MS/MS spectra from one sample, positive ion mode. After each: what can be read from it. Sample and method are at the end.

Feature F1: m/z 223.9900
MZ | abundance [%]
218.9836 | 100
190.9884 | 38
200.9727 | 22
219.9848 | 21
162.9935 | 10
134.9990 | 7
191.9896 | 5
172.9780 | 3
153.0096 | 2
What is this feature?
Reads as metal adduct ion. RT = 14 s

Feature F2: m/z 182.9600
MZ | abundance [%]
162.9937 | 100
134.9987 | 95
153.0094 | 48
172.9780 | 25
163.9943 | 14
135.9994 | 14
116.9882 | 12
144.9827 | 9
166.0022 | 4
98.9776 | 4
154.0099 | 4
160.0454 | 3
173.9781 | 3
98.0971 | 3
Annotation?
Reads as calcium adduct ion (CaC6H2NO2Na+). RT = 14 s

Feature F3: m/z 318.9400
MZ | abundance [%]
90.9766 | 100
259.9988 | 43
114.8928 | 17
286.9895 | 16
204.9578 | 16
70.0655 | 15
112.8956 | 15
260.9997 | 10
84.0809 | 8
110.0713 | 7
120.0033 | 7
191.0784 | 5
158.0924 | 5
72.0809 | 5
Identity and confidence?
By mass alone: 110.0713 C5H8N3+, 84.0809 C5H10N+, 72.0809 C4H10N+, 70.0655 C4H8N+. RT = 16 s

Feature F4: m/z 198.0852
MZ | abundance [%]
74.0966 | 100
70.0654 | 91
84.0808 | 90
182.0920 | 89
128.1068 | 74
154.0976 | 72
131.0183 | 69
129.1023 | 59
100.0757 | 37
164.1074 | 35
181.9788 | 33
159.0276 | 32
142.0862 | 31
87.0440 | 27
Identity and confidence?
The ion is C6H13N3NaO3+. A better scan would help confirm this. Some main peaks are unassigned, so the spectrum may be mixed. RT = 20 s

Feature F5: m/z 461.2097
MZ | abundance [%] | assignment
461.2106 | 100 | C18H34N2NaO10+ (precursor)
387.1737 | 15 | C15H28N2NaO8+ loss of C3H6O2
443.2016 | 6 | 
313.1358 | 6 | C12H22N2NaO6+
368.3613 | 3 | 
173.1060 | 3 | 
149.1504 | 2 | 
Which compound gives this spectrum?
Ion formula probably C18H34N2NaO10+. Another ion of the same compound would help confirm this. RT = 21 s

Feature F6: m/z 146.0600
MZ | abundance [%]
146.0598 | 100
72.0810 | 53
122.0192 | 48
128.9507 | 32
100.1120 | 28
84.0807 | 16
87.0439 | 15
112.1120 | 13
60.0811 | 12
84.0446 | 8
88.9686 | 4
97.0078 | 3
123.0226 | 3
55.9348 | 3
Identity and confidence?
Ion formula probably C9H8NO+. May be an in-source fragment. Some main peaks are unassigned, so the spectrum may be mixed. RT = 31 s

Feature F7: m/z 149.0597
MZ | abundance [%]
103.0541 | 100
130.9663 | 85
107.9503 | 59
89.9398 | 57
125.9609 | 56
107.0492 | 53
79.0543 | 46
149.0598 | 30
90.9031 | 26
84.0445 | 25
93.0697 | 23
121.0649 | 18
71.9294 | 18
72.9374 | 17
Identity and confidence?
Likely formula C9H8O2 ([M+H]+, ion C9H9O2+). RT = 31 s

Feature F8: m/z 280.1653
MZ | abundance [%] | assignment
84.0808 | 100 | C5H10N+
176.0707 | 36 | C10H10NO2+
221.0181 | 27 | 
104.1072 | 18 | C5H14NO+
280.1659 | 16 | C14H22N3O3+ (precursor)
235.1081 | 9 | C12H15N2O3+ loss of C2H7N
86.0961 | 6 | C5H12N+
143.1174 | 5 | C7H15N2O+
72.0812 | 4 | C4H10N+
145.0855 | 4 | 
149.0696 | 4 | 
127.0126 | 3 | 
67.9768 | 3 | 
What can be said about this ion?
Ion formula probably C14H22N3O3+. RT = 33 s

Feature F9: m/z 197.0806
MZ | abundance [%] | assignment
151.0752 | 100 | C9H11O2+ loss of CH2O2
197.0807 | 68 | C10H13O4+ (precursor)
113.9633 | 32 | 
174.9845 | 11 | 
131.9739 | 8 | 
179.0691 | 7 | C10H11O3+ loss of H2O
137.0593 | 7 | C8H9O2+ loss of C2H4O2
97.0756 | 6 | 
72.9372 | 6 | 
109.0649 | 5 | C7H9O+ loss of C3H4O3
67.0778 | 5 | 
70.0360 | 4 | 
50.0665 | 4 | 
What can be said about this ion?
Ion formula probably C10H13O4+. RT = 44 s

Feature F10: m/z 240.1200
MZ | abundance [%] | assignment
240.1227 | 100 | C12H18NO4+ (precursor)
140.0705 | 60 | C7H10NO2+
101.0596 | 24 | C5H9O2+
55.0547 | 16 | C4H7+
83.0496 | 3 | C5H7O+
128.9391 | 3 | 
103.0000 | 3 | 
53.9703 | 2 | 
What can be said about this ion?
Likely formula C12H17NO4 ([M+H]+, ion C12H18NO4+). RT = 65 s

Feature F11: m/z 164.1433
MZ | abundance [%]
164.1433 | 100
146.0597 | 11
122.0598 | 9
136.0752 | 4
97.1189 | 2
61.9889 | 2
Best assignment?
Ion formula probably C11H18N+. A better scan would help confirm this. RT = 75 s

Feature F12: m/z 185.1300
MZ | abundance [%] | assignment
126.0912 | 100 | C7H12NO+ loss of C2H5NO
83.0856 | 31 | C6H11+
84.9598 | 25 | 
185.1278 | 21 | C9H17N2O2+ (precursor)
55.0547 | 12 | C4H7+
125.0233 | 4 | 
168.1015 | 3 | 
157.9085 | 3 | 
102.9700 | 3 | 
76.9282 | 3 | 
76.0617 | 2 | 
79.0436 | 2 | 
What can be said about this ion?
Likely formula C9H16N2O2 ([M+H]+, ion C9H17N2O2+). RT = 104 s

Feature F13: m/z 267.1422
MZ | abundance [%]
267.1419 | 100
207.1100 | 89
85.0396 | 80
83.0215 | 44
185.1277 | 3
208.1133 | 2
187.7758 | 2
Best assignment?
By mass alone: 85.0396 C3H5N2O+. Candidate ion formulas, none certain: C10H20N4NaO3+ (score 0.08, explains 75%). RT = 122 s

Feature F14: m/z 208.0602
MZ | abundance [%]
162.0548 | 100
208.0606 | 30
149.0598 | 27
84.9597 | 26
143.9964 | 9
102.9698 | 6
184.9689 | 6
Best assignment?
Reads as calcium adduct ion (CaC4H14N3O4+). RT = 128 s

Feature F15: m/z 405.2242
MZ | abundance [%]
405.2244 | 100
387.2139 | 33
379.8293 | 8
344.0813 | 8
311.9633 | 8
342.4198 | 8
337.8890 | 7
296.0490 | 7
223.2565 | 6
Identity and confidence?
Ion formula probably C21H34NaO6+. RT = 132 s

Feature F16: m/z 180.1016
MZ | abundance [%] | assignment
180.1015 | 100 | C10H14NO2+ (precursor)
56.9652 | 26 | 
80.0495 | 22 | C5H6N+
120.0806 | 14 | C8H10N+ loss of C2H4O2
101.0597 | 13 | C5H9O2+ loss of C5H5N
55.0546 | 12 | C4H7+
97.9910 | 11 | 
116.0016 | 9 | 
140.0676 | 9 | 
162.0912 | 7 | C10H12NO+ loss of H2O
121.0886 | 4 | C8H11N+•
134.0125 | 4 | 
116.9717 | 4 | 
124.0749 | 3 | C7H10NO+ loss of C3H4O
Annotation?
The ion is C10H14NO2+. RT = 142 s.
Structure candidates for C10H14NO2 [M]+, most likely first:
carboxybutylpyridinium, O=C(O)CCCC[n+]1ccccc1 0.29
other 0.71

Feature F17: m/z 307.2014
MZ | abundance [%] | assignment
182.1172 | 100 | C10H16NO2+
122.0961 | 41 | C8H12N+
247.1799 | 24 | C15H23N2O+ loss of C2H4O2
307.2007 | 14 | C17H27N2O3+ (precursor)
164.1067 | 9 | C10H14NO+
126.0914 | 6 | C7H12NO+
298.3320 | 4 | 
103.8939 | 4 | 
135.1025 | 4 | 
96.1326 | 4 | 
77.0532 | 3 | 
What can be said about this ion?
Ion formula probably C17H27N2O3+. RT = 152 s

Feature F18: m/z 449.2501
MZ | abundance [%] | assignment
449.2514 | 100 | C23H38NaO7+ (precursor)
431.2393 | 18 | C23H36NaO6+ loss of H2O
137.3943 | 2 | 
432.2389 | 2 | 
152.6334 | 2 | 
69.6944 | 2 | 
116.7271 | 2 | 
51.1259 | 2 | 
61.4335 | 2 | 
Annotation?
Likely formula C23H38O7 ([M+Na]+, ion C23H38NaO7+). RT = 163 s

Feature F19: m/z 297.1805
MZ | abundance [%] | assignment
139.0499 | 100 | C6H7N2O2+
297.1806 | 49 | C15H25N2O4+ (precursor)
232.9283 | 16 | 
121.0394 | 6 | C6H5N2O+
250.9384 | 5 | 
141.1266 | 4 | C9H17O+
81.0697 | 4 | 
198.2246 | 3 | 
214.9171 | 3 | 
71.0858 | 2 | 
88.0372 | 2 | 
93.8703 | 2 | 
77.8990 | 2 | 
Best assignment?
Likely formula C15H24N2O4 ([M+H]+, ion C15H25N2O4+). A better scan would help confirm this. RT = 167 s.
Structure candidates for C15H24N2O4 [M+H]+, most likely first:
CCOC(=O)c1cnn(C)c1COC1CCCC(OC)C1 0.10
other 0.90

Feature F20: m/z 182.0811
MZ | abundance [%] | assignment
136.0754 | 100 | C8H10NO+ loss of CH2O2
164.0703 | 97 | C9H10NO2+ loss of H2O
140.0688 | 11 | 
140.9516 | 9 | 
116.9723 | 6 | 
118.9676 | 4 | 
113.9636 | 3 | 
165.0737 | 3 | 
72.9376 | 3 | 
121.1007 | 3 | 
182.0800 | 3 | C9H12NO3+ (precursor)
56.9654 | 3 | 
93.0706 | 2 | 
Which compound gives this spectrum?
Likely formula C9H11NO3 ([M+H]+, ion C9H12NO3+). RT = 170 s.
Structure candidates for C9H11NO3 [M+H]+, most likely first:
Tyrosine, NC(Cc1ccc(O)cc1)C(=O)O 0.13
other 0.87

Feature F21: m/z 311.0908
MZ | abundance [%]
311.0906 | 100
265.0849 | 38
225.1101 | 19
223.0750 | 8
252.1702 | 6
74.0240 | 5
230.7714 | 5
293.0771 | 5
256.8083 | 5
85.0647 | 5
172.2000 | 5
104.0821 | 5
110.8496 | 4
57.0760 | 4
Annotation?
The ion is C18H15O5+. RT = 171 s

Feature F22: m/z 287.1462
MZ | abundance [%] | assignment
287.1458 | 100 | C12H24NaO6+ (precursor)
215.1252 | 30 | C9H20NaO4+ loss of C3H4O2
133.8491 | 3 | 
217.0966 | 3 | 
283.0641 | 3 | 
182.9943 | 2 | 
77.8820 | 2 | 
What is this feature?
Ion formula probably C12H24NaO6+. RT = 174 s

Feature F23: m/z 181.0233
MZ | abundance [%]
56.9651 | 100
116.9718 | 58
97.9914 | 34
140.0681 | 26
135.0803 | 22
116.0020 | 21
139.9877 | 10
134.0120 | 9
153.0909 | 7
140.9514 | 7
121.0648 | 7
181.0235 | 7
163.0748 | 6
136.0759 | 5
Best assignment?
Unknown. RT = 180 s

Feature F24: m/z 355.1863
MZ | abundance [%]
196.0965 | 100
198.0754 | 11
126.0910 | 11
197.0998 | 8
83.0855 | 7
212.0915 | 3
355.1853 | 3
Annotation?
By mass alone: 126.0910 C7H12NO+, 83.0855 C6H11+. Candidate ion formulas, none certain: C17H27N2O6+ (score 0.33, explains 81%). RT = 188 s

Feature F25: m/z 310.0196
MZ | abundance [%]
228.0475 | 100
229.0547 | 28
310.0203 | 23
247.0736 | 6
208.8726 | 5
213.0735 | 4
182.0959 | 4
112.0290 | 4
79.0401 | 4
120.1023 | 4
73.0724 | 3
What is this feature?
Candidate ion formulas, none certain: C13H12NO4S2+ (score 0.16, explains 48%). RT = 189 s

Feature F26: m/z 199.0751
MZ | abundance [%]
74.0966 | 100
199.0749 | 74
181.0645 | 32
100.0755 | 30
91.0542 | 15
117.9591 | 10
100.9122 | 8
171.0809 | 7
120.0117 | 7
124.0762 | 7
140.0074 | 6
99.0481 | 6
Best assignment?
Ion formula probably C13H11O2+. This spectrum alone may not be enough to confirm it. RT = 190 s

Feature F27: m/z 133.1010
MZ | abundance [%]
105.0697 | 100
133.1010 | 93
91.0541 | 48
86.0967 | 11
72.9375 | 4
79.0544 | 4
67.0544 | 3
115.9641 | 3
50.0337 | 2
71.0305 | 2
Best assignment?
Neutral losses: C2H4 to 105.0697, C3H6 to 91.0541. By mass alone: 105.0697 C8H9+, 91.0541 C7H7+. Often a marker: 91.0541 (benzyl or tropylium); isomers are possible. RT = 192 s

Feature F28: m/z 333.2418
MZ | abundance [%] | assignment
333.2424 | 100 | C21H33O3+ (precursor)
297.2191 | 36 | 
315.2310 | 32 | C21H31O2+ loss of H2O
149.1323 | 21 | C11H17+
253.1950 | 19 | C19H25+ loss of C2H8O3
107.0852 | 19 | C8H11+
279.2110 | 16 | C21H27+ loss of 3 H2O
93.0699 | 10 | C7H9+
81.0700 | 9 | C6H9+
187.1472 | 9 | C14H19+
159.1166 | 8 | C12H15+
145.1010 | 8 | C11H13+
95.0853 | 8 | C7H11+
199.1470 | 7 | C15H19+
What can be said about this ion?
The ion is C21H33O3+. RT = 198 s

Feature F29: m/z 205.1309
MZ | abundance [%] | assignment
205.1321 | 100 | C10H18N2NaO+ (precursor)
178.1198 | 80 | C9H17NNaO+ loss of HCN
126.9391 | 7 | 
174.0939 | 6 | 
57.0742 | 6 | 
124.1397 | 6 | 
100.9567 | 6 | 
60.0562 | 5 | 
What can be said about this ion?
The ion is C10H18N2NaO+. A better scan would help confirm this. RT = 201 s

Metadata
Organism or sample type: Rattus
Acquired on: Q Exactive
Preparation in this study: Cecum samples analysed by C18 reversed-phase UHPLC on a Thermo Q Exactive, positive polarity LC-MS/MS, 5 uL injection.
Study design: Rat cecum samples from a genome-wide mapping study of host gene and gut microbiome interaction, with effects on behavior, microbiome and metabolome. Samples were run in plates with wash, blank and standard-mix injections between them.
Material: cecum
Method: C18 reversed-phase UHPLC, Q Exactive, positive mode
Dataset: SEED - Rat Cecum
